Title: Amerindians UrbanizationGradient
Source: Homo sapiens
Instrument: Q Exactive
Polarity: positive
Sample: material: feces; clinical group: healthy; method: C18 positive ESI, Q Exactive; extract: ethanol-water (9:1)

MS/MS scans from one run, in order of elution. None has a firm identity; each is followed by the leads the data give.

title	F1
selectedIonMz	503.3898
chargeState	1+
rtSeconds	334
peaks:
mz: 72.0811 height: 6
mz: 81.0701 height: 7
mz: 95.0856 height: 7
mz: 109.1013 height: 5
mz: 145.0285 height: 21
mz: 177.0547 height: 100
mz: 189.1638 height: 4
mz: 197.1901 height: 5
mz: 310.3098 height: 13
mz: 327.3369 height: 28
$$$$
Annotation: Tentative composition C32H53O4+. The selected precursor is its M+2 isotope peak. (p = 0.67)

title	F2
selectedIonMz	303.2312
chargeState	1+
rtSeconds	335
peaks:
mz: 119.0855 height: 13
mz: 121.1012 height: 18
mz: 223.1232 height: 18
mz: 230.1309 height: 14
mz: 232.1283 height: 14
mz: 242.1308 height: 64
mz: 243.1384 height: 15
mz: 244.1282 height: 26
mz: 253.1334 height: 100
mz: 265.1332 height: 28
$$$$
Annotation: Tentative composition C20H31O2+. Some main peaks are unassigned, so the spectrum may be mixed.

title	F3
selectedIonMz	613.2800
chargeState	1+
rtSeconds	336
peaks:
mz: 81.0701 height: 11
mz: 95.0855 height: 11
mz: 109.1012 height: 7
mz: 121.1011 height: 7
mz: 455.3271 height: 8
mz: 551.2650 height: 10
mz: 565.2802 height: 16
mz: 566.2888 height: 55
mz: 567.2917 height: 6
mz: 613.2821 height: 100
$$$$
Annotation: Mass differences fit CH4S to 565.2802. Fragments with one fitting formula: 109.1012 C8H13+, 95.0855 C7H11+, 81.0701 C6H9+. Formula: undetermined. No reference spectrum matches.

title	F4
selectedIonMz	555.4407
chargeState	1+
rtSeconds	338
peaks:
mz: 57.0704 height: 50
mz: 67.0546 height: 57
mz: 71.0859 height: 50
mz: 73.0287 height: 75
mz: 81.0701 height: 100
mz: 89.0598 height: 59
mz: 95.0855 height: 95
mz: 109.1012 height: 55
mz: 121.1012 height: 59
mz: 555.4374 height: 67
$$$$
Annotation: Fragments with one fitting formula: 109.1012 C8H13+, 95.0855 C7H11+, 89.0598 C4H9O2+, 81.0701 C6H9+, 73.0287 C3H5O2+, 71.0859 C5H11+, 67.0546 C5H7+, 57.0704 C4H9+. Formula: undetermined. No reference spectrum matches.

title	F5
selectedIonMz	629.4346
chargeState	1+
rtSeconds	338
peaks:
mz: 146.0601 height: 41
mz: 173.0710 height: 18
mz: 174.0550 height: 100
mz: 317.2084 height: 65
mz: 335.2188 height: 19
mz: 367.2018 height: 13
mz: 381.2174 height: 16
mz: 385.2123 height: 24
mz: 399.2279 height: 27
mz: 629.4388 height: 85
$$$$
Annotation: Formula: undetermined. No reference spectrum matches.

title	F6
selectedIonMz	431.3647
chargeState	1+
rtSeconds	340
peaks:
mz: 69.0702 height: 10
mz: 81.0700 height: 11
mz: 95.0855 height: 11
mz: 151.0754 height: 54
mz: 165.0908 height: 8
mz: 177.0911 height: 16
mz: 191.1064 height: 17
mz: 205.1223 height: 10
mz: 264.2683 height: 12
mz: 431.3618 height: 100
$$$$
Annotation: Tentative formulas, best first: C27H47N2O2+ (96% of fragment height). If right, neutral C27H46N2O2, [M+H]+. If C27H47N2O2+: fragment formulas: 264.2683 C18H34N+, 205.1223 C13H17O2+, 191.1064 C12H15O2+, 177.0911 C11H13O2+, 165.0908 C10H13O2+, 151.0754 C9H11O2+, 95.0855 C7H11+, 81.0700 C6H9+, 69.0702 C5H9+. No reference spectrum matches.

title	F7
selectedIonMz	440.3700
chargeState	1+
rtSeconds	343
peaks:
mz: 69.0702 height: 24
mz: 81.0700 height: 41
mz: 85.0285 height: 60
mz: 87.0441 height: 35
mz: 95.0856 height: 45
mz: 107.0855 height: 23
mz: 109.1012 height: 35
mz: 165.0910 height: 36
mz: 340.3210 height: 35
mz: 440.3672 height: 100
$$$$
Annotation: Tentative formulas, best first: C26H50NO4+ (100% of fragment height). If right, neutral C26H49NO4, [M+H]+. If C26H50NO4+: main product ions: 340.3210 C21H42NO2+, 165.0910 C10H13O2+, 109.1012 C8H13+, 107.0855 C8H11+, 95.0856 C7H11+, 87.0441 C4H7O2+, 85.0285 C4H5O2+, 81.0700 C6H9+, 69.0702 C5H9+. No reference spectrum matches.

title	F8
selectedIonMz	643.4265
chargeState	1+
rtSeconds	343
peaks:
mz: 81.0700 height: 9 annotation: C6H9+
mz: 95.0856 height: 8 annotation: C7H11+
mz: 146.0600 height: 43 annotation: C9H8NO+
mz: 173.0710 height: 19 annotation: C10H9N2O+
mz: 174.0550 height: 100 annotation: C10H8NO2+
mz: 381.2174 height: 28 annotation: C23H29N2O3+
mz: 399.2280 height: 48 annotation: C23H31N2O4+
mz: 417.2386 height: 11 annotation: C23H33N2O5+
mz: 564.2733 height: 30
mz: 565.2753 height: 8
$$$$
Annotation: Tentative composition C37H59N2O7+. (p = 0.70)

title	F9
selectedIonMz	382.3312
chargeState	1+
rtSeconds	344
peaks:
mz: 55.0547 height: 5 annotation: C4H7+
mz: 69.0702 height: 4
mz: 72.0811 height: 100 annotation: C4H10N+
mz: 81.0700 height: 4 annotation: C6H9+
mz: 87.0441 height: 9 annotation: C4H7O2+
mz: 95.0856 height: 6 annotation: C7H11+
mz: 109.1011 height: 4
mz: 118.0862 height: 82 annotation: C5H12NO2+
mz: 322.3100 height: 11 annotation: C21H40NO+ loss of C2H4O2
mz: 382.3306 height: 12 annotation: C23H44NO3+ (precursor)
$$$$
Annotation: A weak lead: FA 18:1 amide of valine, C23H43NO3, [M+H]+. (p = 0.60)

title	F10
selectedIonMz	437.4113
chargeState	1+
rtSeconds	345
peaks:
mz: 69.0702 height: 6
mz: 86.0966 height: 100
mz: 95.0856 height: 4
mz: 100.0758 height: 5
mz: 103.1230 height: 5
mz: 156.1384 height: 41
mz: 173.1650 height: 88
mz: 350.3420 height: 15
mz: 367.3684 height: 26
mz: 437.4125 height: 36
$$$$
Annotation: Fragments with one fitting formula: 103.1230 C5H15N2+, 86.0966 C5H12N+, 69.0702 C5H9+. Tentative formulas, best first: C27H53N2O2+ (93% of fragment height). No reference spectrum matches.

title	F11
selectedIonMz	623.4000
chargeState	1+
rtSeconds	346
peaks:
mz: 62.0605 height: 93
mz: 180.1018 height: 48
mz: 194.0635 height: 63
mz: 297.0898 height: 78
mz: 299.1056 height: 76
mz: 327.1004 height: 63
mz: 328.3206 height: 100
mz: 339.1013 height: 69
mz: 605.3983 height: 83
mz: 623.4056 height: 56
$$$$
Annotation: Fragments with one fitting formula: 62.0605 C2H8NO+. Formula: undetermined. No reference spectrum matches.

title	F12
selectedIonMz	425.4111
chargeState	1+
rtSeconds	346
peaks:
mz: 86.0965 height: 100 annotation: C5H12N+
mz: 95.0856 height: 6 annotation: C7H11+
mz: 103.1230 height: 7 annotation: C5H15N2+
mz: 109.1012 height: 16 annotation: C8H13+
mz: 170.1540 height: 33 annotation: C10H20NO+
mz: 173.1649 height: 8 annotation: C9H21N2O+
mz: 187.1805 height: 74 annotation: C10H23N2O+
mz: 324.3257 height: 18 annotation: C21H42NO+ loss of C5H11NO
mz: 341.3528 height: 38 annotation: C21H45N2O+ loss of C5H8O
mz: 425.4104 height: 40 annotation: C26H53N2O2+ (precursor)
$$$$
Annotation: Likely formula C26H52N2O2 ([M+H]+, ion C26H53N2O2+). (p = 0.87)

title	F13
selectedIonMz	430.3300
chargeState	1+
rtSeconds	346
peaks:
mz: 69.0702 height: 22 annotation: C5H9+
mz: 81.0701 height: 8 annotation: C6H9+
mz: 83.0857 height: 14 annotation: C6H11+
mz: 95.0856 height: 10 annotation: C7H11+
mz: 97.1013 height: 8 annotation: C7H13+
mz: 109.1013 height: 6 annotation: C8H13+
mz: 120.0808 height: 100 annotation: C8H10N+
mz: 151.0755 height: 9 annotation: C9H11O2+
mz: 166.0863 height: 83 annotation: C9H12NO2+
mz: 167.0703 height: 42 annotation: C9H11O3+
$$$$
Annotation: A weak lead: FA 18:1 amide of phenylalanine, C27H43NO3, [M+H]+. (p = 0.50)

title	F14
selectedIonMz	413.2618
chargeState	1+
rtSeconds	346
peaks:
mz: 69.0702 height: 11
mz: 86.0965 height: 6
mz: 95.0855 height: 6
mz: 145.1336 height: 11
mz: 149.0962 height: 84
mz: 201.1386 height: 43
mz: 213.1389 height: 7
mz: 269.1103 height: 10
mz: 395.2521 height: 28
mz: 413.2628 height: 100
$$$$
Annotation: Mass differences fit H2O to 395.2521. Tentative formulas, best first: C25H37N2OS+ (94% of fragment height). If right, neutral C25H36N2OS, [M+H]+. If C25H37N2OS+: peaks explained: 395.2521 C25H35N2S+, 269.1103 C16H17N2S+, 213.1389 C14H17N2+, 201.1386 C13H17N2+, 149.0962 C10H13O+, 145.1336 C7H17N2O+, 95.0855 C7H11+, 86.0965 C5H12N+, 69.0702 C5H9+. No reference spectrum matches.

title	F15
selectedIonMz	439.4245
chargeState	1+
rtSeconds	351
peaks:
mz: 81.0701 height: 15 annotation: C6H9+
mz: 86.0966 height: 100 annotation: C5H12N+
mz: 87.0442 height: 12 annotation: C4H7O2+
mz: 170.1540 height: 17 annotation: C10H20NO+
mz: 184.1697 height: 15 annotation: C11H22NO+
mz: 187.1805 height: 40 annotation: C10H23N2O+
mz: 201.1962 height: 36 annotation: C11H25N2O+
mz: 341.3532 height: 22 annotation: C21H45N2O+ loss of C6H10O
mz: 355.3685 height: 20 annotation: C22H47N2O+ loss of C5H8O
mz: 439.4268 height: 44 annotation: C27H55N2O2+ (precursor)
$$$$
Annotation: Likely formula C27H54N2O2 ([M+H]+, ion C27H55N2O2+). This scan alone may not settle the call. (p = 0.88).
Chance of each structure for C27H54N2O2 [M+H]+: CCCCCCCCCCCCCCCCCC(=O)NCCCCCNC(=O)CCC (in silico) (16%); none of these (84%)

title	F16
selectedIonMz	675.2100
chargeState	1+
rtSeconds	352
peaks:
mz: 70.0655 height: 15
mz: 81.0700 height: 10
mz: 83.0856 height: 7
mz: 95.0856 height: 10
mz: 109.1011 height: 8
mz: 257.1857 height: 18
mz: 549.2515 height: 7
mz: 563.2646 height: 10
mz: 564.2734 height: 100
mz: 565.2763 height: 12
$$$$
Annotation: Fragments with one fitting formula: 109.1011 C8H13+, 95.0856 C7H11+, 83.0856 C6H11+, 81.0700 C6H9+, 70.0655 C4H8N+. Formula: undetermined. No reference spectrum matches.

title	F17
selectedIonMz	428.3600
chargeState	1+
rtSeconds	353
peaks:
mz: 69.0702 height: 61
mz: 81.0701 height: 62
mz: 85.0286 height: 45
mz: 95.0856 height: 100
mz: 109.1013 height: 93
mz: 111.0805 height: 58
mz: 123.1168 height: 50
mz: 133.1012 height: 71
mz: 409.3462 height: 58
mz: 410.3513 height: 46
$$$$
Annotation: Mass differences fit H2O to 410.3513. Fragments with one fitting formula: 133.1012 C10H13+, 123.1168 C9H15+, 109.1013 C8H13+, 95.0856 C7H11+, 85.0286 C4H5O2+, 81.0701 C6H9+, 69.0702 C5H9+. Tentative formulas, best first: C27H46N3O+ (95% of fragment height). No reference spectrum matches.

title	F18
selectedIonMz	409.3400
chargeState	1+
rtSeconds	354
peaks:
mz: 69.0703 height: 49 annotation: C5H9+
mz: 81.0701 height: 61 annotation: C6H9+
mz: 95.0856 height: 77 annotation: C7H11+
mz: 107.0855 height: 39 annotation: C8H11+
mz: 109.1012 height: 100 annotation: C8H13+
mz: 111.0805 height: 41 annotation: C7H11O+
mz: 123.1168 height: 45 annotation: C9H15+
mz: 133.1011 height: 57 annotation: C10H13+
mz: 391.3362 height: 46
mz: 409.3390 height: 82 annotation: C24H45N2O3+ (precursor)
$$$$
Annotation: Tentative composition C24H45N2O3+. (p = 0.55)

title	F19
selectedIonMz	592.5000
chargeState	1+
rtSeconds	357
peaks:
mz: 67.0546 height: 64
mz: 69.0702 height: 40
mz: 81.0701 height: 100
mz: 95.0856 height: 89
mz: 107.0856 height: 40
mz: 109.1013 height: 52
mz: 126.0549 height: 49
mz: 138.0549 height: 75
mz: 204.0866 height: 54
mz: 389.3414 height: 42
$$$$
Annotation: Fragments with one fitting formula: 109.1013 C8H13+, 107.0856 C8H11+, 95.0856 C7H11+, 81.0701 C6H9+, 69.0702 C5H9+, 67.0546 C5H7+. Formula: undetermined. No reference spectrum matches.

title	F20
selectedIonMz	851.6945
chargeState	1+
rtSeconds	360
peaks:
mz: 95.0856 height: 65 annotation: C7H11+
mz: 107.0856 height: 65 annotation: C8H11+
mz: 109.1012 height: 62 annotation: C8H13+
mz: 119.0855 height: 100 annotation: C9H11+
mz: 121.1011 height: 61
mz: 133.1012 height: 83 annotation: C10H13+
mz: 135.1168 height: 59
mz: 145.1012 height: 87 annotation: C11H13+
mz: 157.1012 height: 53 annotation: C12H13+
mz: 159.1169 height: 55 annotation: C12H15+
$$$$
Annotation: Tentative composition C56H92NaO4+. This ion alone may not settle the call. (p = 0.78)

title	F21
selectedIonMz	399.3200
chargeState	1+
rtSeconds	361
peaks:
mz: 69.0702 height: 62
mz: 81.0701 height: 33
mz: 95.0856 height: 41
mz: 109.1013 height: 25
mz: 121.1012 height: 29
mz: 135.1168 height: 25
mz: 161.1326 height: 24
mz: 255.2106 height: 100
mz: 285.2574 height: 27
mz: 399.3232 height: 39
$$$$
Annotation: Fragments with one fitting formula: 161.1326 C12H17+, 109.1013 C8H13+, 95.0856 C7H11+, 81.0701 C6H9+, 69.0702 C5H9+. Tentative formulas, best first: C22H43N2O4+ (96% of fragment height). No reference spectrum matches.

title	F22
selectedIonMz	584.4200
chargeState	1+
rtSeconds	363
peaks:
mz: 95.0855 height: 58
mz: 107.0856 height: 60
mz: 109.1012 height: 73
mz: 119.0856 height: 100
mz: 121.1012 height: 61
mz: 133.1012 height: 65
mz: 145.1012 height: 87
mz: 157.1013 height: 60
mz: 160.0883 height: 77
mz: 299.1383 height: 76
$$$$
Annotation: Fragments with one fitting formula: 157.1013 C12H13+, 145.1012 C11H13+, 133.1012 C10H13+, 119.0856 C9H11+, 109.1012 C8H13+, 107.0856 C8H11+, 95.0855 C7H11+. Formula: undetermined. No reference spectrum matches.

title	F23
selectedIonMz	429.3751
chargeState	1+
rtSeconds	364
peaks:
mz: 81.0701 height: 31 annotation: C6H9+
mz: 85.0286 height: 39 annotation: C4H5O2+
mz: 95.0856 height: 57 annotation: C7H11+
mz: 109.1013 height: 40 annotation: C8H13+
mz: 123.1169 height: 23 annotation: C9H15+
mz: 133.1011 height: 46 annotation: C10H13+
mz: 165.0913 height: 23 annotation: C10H13O2+
mz: 393.3518 height: 35 annotation: C29H45+ loss of 2 H2O
mz: 411.3624 height: 100 annotation: C29H47O+ loss of H2O
mz: 429.3751 height: 51 annotation: C29H49O2+ (precursor)
$$$$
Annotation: Likely formula C29H48O2 ([M+H]+, ion C29H49O2+). (p = 0.89)

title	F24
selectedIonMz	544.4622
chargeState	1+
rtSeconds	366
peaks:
mz: 57.0704 height: 15 annotation: C4H9+
mz: 71.0859 height: 18 annotation: C5H11+
mz: 81.0700 height: 21 annotation: C6H9+
mz: 85.1013 height: 12 annotation: C6H13+
mz: 95.0856 height: 23 annotation: C7H11+
mz: 229.1799 height: 100 annotation: C13H25O3+
mz: 257.2109 height: 19 annotation: C15H29O3+
mz: 261.1460 height: 14
mz: 355.2849 height: 20 annotation: C21H39O4+ loss of C10H23NO2
mz: 509.4205 height: 28 annotation: C31H57O5+ loss of H2O + NH3
$$$$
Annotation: Tentative composition C31H62NO6+.

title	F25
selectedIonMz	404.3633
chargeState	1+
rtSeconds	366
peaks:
mz: 81.0701 height: 2
mz: 95.0855 height: 2
mz: 133.0282 height: 5
mz: 149.1073 height: 6 annotation: C9H13N2+
mz: 165.0788 height: 1
mz: 240.2689 height: 3 annotation: C16H34N+ loss of C9H12N2O
mz: 345.3268 height: 62 annotation: C23H41N2+ loss of C2H5NO
mz: 346.3291 height: 4
mz: 386.3524 height: 2
mz: 404.3635 height: 100 annotation: C25H46N3O+ (precursor)
$$$$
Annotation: Tentative composition C25H46N3O+. (p = 0.55)

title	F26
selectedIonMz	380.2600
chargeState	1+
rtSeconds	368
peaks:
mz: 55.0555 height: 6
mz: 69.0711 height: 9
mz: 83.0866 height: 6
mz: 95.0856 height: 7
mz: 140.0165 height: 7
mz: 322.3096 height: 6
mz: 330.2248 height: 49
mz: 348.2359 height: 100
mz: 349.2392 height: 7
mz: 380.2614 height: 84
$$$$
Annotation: Mass differences fit CH4O to 348.2359. Fragments with one fitting formula: 95.0856 C7H11+, 83.0866 C6H11+, 69.0711 C5H9+, 55.0555 C4H7+. Formula: undetermined. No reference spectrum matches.

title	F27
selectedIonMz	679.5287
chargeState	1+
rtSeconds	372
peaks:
mz: 81.0701 height: 37 annotation: C6H9+
mz: 95.0856 height: 27 annotation: C7H11+
mz: 109.1012 height: 25 annotation: C8H13+
mz: 121.1013 height: 29
mz: 135.1168 height: 29
mz: 149.1325 height: 51 annotation: C11H17+
mz: 161.1326 height: 24 annotation: C12H17+
mz: 163.1482 height: 35 annotation: C12H19+
mz: 305.2469 height: 59
mz: 357.2791 height: 100
$$$$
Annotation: Tentative composition C42H72NaO5+. This ion alone may not settle the call. (p = 0.70)

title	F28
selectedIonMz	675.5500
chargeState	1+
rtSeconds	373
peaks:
mz: 81.0701 height: 94 annotation: C6H9+
mz: 83.0857 height: 33 annotation: C6H11+
mz: 95.0857 height: 45 annotation: C7H11+
mz: 109.1013 height: 34 annotation: C8H13+
mz: 121.1012 height: 35
mz: 135.1168 height: 41
mz: 149.1326 height: 33 annotation: C11H17+
mz: 161.1325 height: 37 annotation: C12H17+
mz: 338.3421 height: 40
mz: 357.2791 height: 100 annotation: C24H37O2+
$$$$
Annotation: Tentative composition C42H75O6+. This scan alone may not settle the call. (p = 0.62)

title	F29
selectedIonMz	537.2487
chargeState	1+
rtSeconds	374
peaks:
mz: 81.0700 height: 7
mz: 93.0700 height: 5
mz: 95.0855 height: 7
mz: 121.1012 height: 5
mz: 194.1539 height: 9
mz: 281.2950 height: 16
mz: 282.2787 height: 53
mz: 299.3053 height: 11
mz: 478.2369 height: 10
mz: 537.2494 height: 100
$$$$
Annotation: Fragments with one fitting formula: 95.0855 C7H11+, 93.0700 C7H9+, 81.0700 C6H9+. Formula: undetermined. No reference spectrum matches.

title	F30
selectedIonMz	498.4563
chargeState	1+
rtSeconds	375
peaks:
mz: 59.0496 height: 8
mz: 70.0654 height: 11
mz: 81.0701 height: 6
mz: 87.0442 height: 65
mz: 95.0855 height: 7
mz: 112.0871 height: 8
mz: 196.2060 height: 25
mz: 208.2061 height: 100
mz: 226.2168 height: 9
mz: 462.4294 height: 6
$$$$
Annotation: Fragments with one fitting formula: 95.0855 C7H11+, 87.0442 C4H7O2+, 81.0701 C6H9+, 70.0654 C4H8N+, 59.0496 C3H7O+. Formula: undetermined. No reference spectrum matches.

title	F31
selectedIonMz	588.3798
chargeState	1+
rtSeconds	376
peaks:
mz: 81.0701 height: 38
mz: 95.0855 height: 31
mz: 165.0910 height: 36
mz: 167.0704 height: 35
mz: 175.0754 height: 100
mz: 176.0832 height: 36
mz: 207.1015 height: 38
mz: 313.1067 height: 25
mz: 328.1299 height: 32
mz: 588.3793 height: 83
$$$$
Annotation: Fragments with one fitting formula: 95.0855 C7H11+, 81.0701 C6H9+. Tentative formulas, best first: C34H55NO5P+ (100% of fragment height). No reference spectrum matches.

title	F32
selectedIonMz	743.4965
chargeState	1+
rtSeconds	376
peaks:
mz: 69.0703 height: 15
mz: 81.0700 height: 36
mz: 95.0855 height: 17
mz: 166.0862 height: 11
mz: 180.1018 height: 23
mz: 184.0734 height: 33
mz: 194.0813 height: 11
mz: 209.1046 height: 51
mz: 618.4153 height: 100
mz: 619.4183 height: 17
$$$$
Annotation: Fragments with one fitting formula: 95.0855 C7H11+, 81.0700 C6H9+, 69.0703 C5H9+. Formula: undetermined. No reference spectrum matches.

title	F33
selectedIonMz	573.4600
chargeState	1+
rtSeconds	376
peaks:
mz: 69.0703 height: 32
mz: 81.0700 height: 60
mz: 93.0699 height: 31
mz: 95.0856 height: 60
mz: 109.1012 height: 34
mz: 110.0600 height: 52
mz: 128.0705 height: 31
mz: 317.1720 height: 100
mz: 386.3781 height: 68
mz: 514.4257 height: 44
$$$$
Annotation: Fragments with one fitting formula: 109.1012 C8H13+, 95.0856 C7H11+, 93.0699 C7H9+, 81.0700 C6H9+, 69.0703 C5H9+. Formula: undetermined. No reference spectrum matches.

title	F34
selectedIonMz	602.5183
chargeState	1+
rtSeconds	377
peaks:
mz: 62.0605 height: 100 annotation: C2H8NO+
mz: 67.0546 height: 24 annotation: C5H7+
mz: 81.0701 height: 46 annotation: C6H9+
mz: 93.0699 height: 17 annotation: C7H9+
mz: 95.0856 height: 47 annotation: C7H11+
mz: 107.0857 height: 17 annotation: C8H11+
mz: 109.1013 height: 23 annotation: C8H13+
mz: 121.1012 height: 15
mz: 322.2740 height: 17 annotation: C20H36NO2+
mz: 584.5032 height: 20 annotation: C38H66NO3+ loss of H2O
$$$$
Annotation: Tentative composition C38H68NO4+. (p = 0.67)
